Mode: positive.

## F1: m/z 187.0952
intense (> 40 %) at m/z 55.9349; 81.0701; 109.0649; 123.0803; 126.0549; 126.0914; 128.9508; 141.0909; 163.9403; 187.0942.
Precursor loses CH2O2 to 141.0909, CH2O2 + H2O to 123.0803. Fragments with one fitting formula: 81.0701 C6H9+. No formula scored well. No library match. Eluted at 0.8 min.

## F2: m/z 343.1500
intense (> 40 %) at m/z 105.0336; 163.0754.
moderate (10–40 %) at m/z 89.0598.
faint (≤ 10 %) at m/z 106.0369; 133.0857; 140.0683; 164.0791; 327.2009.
Fragments with one fitting formula: 89.0598 C4H9O2+. Candidate ion formulas, none certain: C15H23N2O7+ (score 0.42, explains 79%). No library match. Eluted at 0.6 min.

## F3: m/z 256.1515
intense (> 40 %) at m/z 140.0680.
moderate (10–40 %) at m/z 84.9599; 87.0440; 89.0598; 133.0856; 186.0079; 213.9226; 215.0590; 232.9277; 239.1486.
Tentative composition C11H23NNaO4+. Another ion of the same compound would help confirm this. Eluted at 0.7 min.
Fragment ions: 87.0440 = C4H7O2+ | 89.0598 = C4H9O2+ | 133.0856 = C6H13O3+ | 140.0680 = C5H11NNaO2+

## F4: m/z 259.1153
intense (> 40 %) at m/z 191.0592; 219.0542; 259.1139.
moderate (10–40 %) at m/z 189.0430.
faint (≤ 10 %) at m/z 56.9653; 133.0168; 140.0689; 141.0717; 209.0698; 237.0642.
Tentative composition C10H20NaO6+. Another ion of the same compound would help confirm this. Some main peaks are unassigned, so the spectrum may be mixed. Eluted at 0.7 min.

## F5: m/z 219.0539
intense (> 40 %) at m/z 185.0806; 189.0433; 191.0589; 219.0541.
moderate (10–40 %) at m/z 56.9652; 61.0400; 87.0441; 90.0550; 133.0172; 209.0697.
Probably not a sample metabolite as such: calcium adduct ion, CaC7H15O5+. A better scan would help confirm this. Eluted at 0.7 min.

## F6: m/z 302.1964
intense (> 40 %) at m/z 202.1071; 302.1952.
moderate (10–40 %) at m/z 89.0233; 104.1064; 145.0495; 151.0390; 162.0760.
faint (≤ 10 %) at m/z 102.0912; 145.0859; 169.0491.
Tentative composition C15H28NO5+. Eluted at 0.6 min.
Chance of each structure for C15H27NO5 [M+H]+: 0.22 CC1(C)CC(O)CC(C)(C)N1CCOC(=O)CCC(=O)O | 0.08 CC1(C)CC(O)CC(C)(C)N1CCOC(=O)CCOC=O | 0.70 none of these
Fragment ions: 89.0233 = C3H5O3+ | 102.0912 = C5H12NO+ | 104.1064 = C5H14NO+ | 145.0495 = C6H9O4+ | 145.0859 = C7H13O3+ | 151.0390 = C8H7O3+ | 162.0760 = C6H12NO4+ | 202.1071 = C9H16NO4+ | 302.1952 = C15H28NO5+ precursor

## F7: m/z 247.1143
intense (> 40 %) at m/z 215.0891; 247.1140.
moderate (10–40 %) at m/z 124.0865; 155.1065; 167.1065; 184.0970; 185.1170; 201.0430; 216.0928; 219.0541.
Tentative composition C9H20NaO6+. A better scan would help confirm this. Eluted at 0.8 min.
Fragment ions: 155.1065 = C9H15O2+ | 215.0891 = C8H16NaO5+ | 247.1140 = C9H20NaO6+ precursor

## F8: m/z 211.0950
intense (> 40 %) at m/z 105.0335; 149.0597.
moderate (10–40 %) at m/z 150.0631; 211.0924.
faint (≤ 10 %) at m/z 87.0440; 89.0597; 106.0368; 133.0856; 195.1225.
Tentative composition C11H15O4+. A better scan would help confirm this. Eluted at 0.7 min.
Chance of each structure for C11H14O4 [M+H]+: 0.40 2-(2-Hydroxyethoxy)ethyl benzoate, O=C(OCCOCCO)c1ccccc1 | 0.60 none of these
Fragment ions: 87.0440 = C4H7O2+ | 89.0597 = C4H9O2+ | 105.0335 = C7H5O+ | 149.0597 = C9H9O2+

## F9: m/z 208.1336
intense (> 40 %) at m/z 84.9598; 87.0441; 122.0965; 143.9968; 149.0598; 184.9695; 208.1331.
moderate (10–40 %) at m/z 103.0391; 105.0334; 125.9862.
Tentative composition C12H18NO2+. Eluted at 0.7 min.

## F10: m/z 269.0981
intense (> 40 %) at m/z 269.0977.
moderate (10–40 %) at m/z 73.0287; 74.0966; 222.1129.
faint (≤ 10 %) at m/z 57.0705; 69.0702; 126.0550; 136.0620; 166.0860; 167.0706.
Tentative composition C11H18NaO6+. A better scan would help confirm this. Eluted at 0.6 min.

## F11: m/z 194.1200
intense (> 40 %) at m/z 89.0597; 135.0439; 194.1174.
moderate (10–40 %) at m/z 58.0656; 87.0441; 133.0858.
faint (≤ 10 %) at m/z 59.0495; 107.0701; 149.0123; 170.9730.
Likely formula C11H15NO2 ([M+H]+, ion C11H16NO2+). Eluted at 0.8 min.
Fragment ions: 58.0656 = C3H8N+ | 59.0495 = C3H7O+ | 87.0441 = C4H7O2+ | 135.0439 = C8H7O2+ | 194.1174 = C11H16NO2+ precursor

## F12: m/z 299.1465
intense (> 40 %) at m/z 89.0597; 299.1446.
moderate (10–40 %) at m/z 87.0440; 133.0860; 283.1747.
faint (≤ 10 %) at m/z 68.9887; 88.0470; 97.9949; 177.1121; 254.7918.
Tentative composition C13H24NaO6+. A better scan would help confirm this. Eluted at 0.7 min.
Fragment ions: 87.0440 = C4H7O2+ | 89.0597 = C4H9O2+ | 133.0860 = C6H13O3+ | 177.1121 = C8H17O4+ | 299.1446 = C13H24NaO6+ precursor

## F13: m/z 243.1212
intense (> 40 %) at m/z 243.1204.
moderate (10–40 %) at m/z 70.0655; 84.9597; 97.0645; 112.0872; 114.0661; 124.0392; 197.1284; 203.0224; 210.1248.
Precursor loses C6H10O4 to 97.0645. Fragments with one fitting formula: 70.0655 C4H8N+. Often a marker: 70.0655 (proline immonium); isomers are possible. No formula scored well. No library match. Eluted at 0.7 min.

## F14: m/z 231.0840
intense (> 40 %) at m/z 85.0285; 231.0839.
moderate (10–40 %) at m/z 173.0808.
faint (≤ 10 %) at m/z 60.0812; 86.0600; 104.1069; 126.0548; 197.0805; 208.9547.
Likely formula C8H16O6 ([M+Na]+, ion C8H16NaO6+). A better scan would help confirm this. Eluted at 0.7 min.
Fragment ions: 85.0285 = C4H5O2+ | 173.0808 = C8H13O4+ | 231.0839 = C8H16NaO6+ precursor

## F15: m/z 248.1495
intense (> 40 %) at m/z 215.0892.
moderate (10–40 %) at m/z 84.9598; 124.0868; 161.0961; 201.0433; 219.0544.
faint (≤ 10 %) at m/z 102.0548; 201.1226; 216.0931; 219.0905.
Tentative composition C11H22NO5+. A better scan would help confirm this. Some main peaks are unassigned, so the spectrum may be mixed. Eluted at 0.7 min.

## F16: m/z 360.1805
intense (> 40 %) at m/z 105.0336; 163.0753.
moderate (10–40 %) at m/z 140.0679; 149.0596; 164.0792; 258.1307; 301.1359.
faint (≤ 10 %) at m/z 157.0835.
[M+NH4]+ of C20H22O5; best candidate, uncertain: Di(propylene glycol) dibenzoate, CC(COCC(C)OC(=O)c1ccccc1)OC(=O)c1ccccc1. Class: Benzene and substituted derivatives. Eluted at 0.7 min.
Chance of each structure for C20H22O5 [M+NH4]+: 0.60 Di(propylene glycol) dibenzoate, CC(COCC(C)OC(=O)c1ccccc1)OC(=O)c1ccccc1 | 0.14 2-(2-benzoyloxypropoxy)propyl benzoate, CC(COC(=O)c1ccccc1)OCC(C)OC(=O)c1ccccc1 | 0.06 2-(1-benzoyloxypropan-2-yloxy)propyl benzoate, CC(COC(=O)c1ccccc1)OC(C)COC(=O)c1ccccc1 | 0.04 3-(3-benzoyloxypropoxy)propyl benzoate, O=C(OCCCOCCCOC(=O)c1ccccc1)c1ccccc1 | 0.16 none of these
Fragment ions: 105.0336 = C7H5O+ | 149.0596 = C9H9O2+ | 163.0753 = C10H11O2+

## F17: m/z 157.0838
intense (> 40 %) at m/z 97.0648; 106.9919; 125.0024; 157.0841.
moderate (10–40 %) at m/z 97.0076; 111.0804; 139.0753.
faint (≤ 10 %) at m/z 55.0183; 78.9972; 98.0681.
Tentative composition C6H14NaO3+. A better scan would help confirm this. Eluted at 0.8 min.

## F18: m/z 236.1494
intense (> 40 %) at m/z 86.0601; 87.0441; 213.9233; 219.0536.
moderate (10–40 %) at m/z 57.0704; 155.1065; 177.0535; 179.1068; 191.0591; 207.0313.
Tentative composition C10H22NO5+. Eluted at 0.8 min.
Chance of each structure for C10H21NO5 [M+H]+: 0.44 2-[2-(2-hydroxyethoxy)ethoxy]ethyl 4-aminobutanoate, NCCCC(=O)OCCOCCOCCO | 0.56 none of these
Fragment ions: 57.0704 = C4H9+ | 86.0601 = C4H8NO+ | 87.0441 = C4H7O2+ | 155.1065 = C9H15O2+

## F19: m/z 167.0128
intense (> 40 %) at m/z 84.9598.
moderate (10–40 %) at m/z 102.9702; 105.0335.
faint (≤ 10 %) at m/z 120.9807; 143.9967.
Reads as inorganic or metal-containing ion. A better scan would help confirm this. Eluted at 0.8 min.

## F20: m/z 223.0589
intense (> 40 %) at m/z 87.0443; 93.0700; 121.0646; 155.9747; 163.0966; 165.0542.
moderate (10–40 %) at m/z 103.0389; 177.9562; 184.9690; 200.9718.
Fragments with one fitting formula: 103.0389 C4H7O3+, 93.0700 C7H9+, 87.0443 C4H7O2+. No formula scored well. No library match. Eluted at 0.7 min.

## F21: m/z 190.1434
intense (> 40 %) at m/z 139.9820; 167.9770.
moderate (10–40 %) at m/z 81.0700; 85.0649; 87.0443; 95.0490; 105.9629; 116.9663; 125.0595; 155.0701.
Likely formula C9H16O3 ([M+NH4]+, ion C9H20NO3+). Some main peaks are unassigned, so the spectrum may be mixed. Eluted at 0.6 min.

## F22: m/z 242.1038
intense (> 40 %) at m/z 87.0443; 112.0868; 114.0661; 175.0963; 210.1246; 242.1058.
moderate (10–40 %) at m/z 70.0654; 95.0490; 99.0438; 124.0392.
Tentative composition C11H16NO5+. A better scan would help confirm this. Eluted at 0.7 min.
Fragment ions: 70.0654 = C4H8N+ | 87.0443 = C4H7O2+ | 95.0490 = C6H7O+ | 99.0438 = C5H7O2+ | 124.0392 = C6H6NO2+ | 175.0963 = C8H15O4+

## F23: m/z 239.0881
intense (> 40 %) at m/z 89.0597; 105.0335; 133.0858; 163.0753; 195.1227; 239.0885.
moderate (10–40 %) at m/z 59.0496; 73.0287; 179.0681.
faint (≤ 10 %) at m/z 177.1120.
Tentative composition C10H16NaO5+. A better scan would help confirm this. Eluted at 0.7 min.
Fragment ions: 59.0496 = C3H7O+ | 73.0287 = C3H5O2+ | 89.0597 = C4H9O2+ | 105.0335 = C7H5O+ | 133.0858 = C6H13O3+ | 163.0753 = C10H11O2+ | 179.0681 = C8H12NaO3+ | 239.0885 = C10H16NaO5+ precursor

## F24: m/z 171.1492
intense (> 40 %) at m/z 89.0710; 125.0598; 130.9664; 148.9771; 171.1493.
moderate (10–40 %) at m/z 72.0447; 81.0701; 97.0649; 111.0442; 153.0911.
Tentative composition C9H19N2O+. Some main peaks are unassigned, so the spectrum may be mixed. Eluted at 0.6 min.

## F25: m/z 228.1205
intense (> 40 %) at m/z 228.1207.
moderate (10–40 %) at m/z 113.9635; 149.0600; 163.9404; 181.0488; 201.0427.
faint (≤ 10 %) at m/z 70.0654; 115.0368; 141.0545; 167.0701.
Tentative composition C9H19NNaO4+. A better scan would help confirm this. Eluted at 0.6 min.

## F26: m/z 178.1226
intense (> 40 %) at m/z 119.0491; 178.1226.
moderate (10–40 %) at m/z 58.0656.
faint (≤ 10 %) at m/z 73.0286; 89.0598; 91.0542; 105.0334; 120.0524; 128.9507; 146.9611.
Likely formula C11H16NO ([M]+, ion C11H16NO+). Eluted at 0.6 min.
Chance of each structure for C11H16NO [M]+: 0.52 trimethyl(phenacyl)azanium, C[N+](C)(C)CC(=O)c1ccccc1 | 0.48 none of these
Fragment ions: 58.0656 = C3H8N+ | 91.0542 = C7H7+ | 105.0334 = C7H5O+ | 119.0491 = C8H7O+ | 178.1226 = C11H16NO+ precursor

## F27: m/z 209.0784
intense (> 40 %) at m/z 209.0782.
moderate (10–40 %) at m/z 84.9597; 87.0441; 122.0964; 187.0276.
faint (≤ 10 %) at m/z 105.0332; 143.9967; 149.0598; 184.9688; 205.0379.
Ion formula C9H14NaO4+; adduct and structure open. Another ion of the same compound would help confirm this. Eluted at 0.8 min.

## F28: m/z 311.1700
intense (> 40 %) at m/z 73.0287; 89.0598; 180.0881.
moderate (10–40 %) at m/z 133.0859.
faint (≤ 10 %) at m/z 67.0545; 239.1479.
Tentative composition C13H27O8+. Eluted at 0.7 min.
Fragment ions: 67.0545 = C5H7+ | 73.0287 = C3H5O2+ | 89.0598 = C4H9O2+ | 133.0859 = C6H13O3+ | 239.1479 = C10H23O6+

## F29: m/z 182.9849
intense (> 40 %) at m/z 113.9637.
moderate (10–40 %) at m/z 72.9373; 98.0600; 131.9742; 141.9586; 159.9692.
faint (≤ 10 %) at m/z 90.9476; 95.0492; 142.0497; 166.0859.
Reads as inorganic or metal-containing ion. Eluted at 0.8 min.

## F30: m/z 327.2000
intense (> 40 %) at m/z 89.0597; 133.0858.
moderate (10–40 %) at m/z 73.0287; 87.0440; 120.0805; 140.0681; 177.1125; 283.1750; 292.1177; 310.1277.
Fragments with one fitting formula: 120.0805 C8H10N+, 89.0597 C4H9O2+, 87.0440 C4H7O2+, 73.0287 C3H5O2+. Often a marker: 89.0597 (polyethylene glycol unit); isomers are possible. Candidate ion formulas, none certain: C14H31O8+ (score 0.18, explains 56%). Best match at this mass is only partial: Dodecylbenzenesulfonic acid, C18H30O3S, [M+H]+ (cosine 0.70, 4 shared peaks). Eluted at 0.6 min.

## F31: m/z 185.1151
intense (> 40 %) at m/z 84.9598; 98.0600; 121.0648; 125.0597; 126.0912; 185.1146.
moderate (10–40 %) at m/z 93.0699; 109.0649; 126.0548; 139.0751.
No formula scored well. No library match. Eluted at 0.8 min.

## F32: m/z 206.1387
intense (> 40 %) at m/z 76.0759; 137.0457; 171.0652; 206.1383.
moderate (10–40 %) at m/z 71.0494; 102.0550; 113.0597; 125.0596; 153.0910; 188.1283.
Likely Dexpanthenol, CC(C)(CO)C(O)C(=O)NCCCO or a close isomer (C9H19NO4, [M+H]+). Eluted at 0.6 min.
Chance of each structure for C9H19NO4 [M+H]+: 0.48 Dexpanthenol, CC(C)(CO)C(O)C(=O)NCCCO | 0.04 2,4-dihydroxy-N-(3-hydroxypropyl)-2,3-dimethylbutanamide, CC(CO)C(C)(O)C(=O)NCCCO | 0.03 CC(C)(CO)C(O)C(=O)OCCCN (in silico) | 0.45 none of these
Fragment ions: 71.0494 = C4H7O+ | 76.0759 = C3H10NO+ | 102.0550 = C4H8NO2+ | 113.0597 = C6H9O2+ | 125.0596 = C7H9O2+ | 153.0910 = C9H13O2+ | 188.1283 = C9H18NO3+ | 206.1383 = C9H20NO4+ precursor

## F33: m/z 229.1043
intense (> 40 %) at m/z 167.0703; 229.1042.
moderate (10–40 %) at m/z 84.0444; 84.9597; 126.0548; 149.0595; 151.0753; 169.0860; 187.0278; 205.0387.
Tentative composition C9H18NaO5+. A better scan would help confirm this. Eluted at 0.8 min.

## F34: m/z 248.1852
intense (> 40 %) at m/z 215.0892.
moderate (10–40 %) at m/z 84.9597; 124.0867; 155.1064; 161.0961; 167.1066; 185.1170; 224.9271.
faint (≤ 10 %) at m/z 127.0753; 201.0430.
Likely formula C12H22O4 ([M+NH4]+, ion C12H26NO4+). Some main peaks are unassigned, so the spectrum may be mixed. Eluted at 0.8 min.

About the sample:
Sample origin: Homo sapiens
Mass spectrometer: Q Exactive
Study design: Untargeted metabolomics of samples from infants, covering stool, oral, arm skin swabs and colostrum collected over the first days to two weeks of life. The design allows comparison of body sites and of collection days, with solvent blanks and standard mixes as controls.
Run details: time: day 7; material: oral cavity swab; method: C18 reverse phase, positive ESI, Q Exactive; extract: ethanol-water (9:1)
Keywords: SEED, untargeted metabolomics, fecal
MassIVE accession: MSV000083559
